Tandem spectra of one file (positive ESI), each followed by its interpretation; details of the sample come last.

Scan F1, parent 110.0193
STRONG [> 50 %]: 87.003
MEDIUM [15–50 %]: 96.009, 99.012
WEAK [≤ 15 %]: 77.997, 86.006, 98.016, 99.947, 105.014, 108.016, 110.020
Likely magnesium adduct ion: MgC2H7O2Na+. Observed at 893 s.

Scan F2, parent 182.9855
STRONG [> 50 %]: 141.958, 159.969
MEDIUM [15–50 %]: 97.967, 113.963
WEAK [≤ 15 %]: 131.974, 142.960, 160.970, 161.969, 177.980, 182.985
Reads as inorganic or metal-containing ion. Observed at 894 s.

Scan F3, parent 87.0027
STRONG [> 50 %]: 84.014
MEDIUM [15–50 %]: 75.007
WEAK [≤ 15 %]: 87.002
Reads as inorganic or metal-containing ion. This scan alone may not settle the call. Observed at 894 s.

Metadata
Organism: Mus musculus
MS platform: maXis
This injection: strain: C57Bl/6; time: 11 months; genotype: Iga knockout; antibiotics: none; material: feces; health: obese no IgA; extract: ethanol-water (9:1); treatment: high-fat diet; method: reverse phase C18, ESI positive, maXis Impact HD
Project: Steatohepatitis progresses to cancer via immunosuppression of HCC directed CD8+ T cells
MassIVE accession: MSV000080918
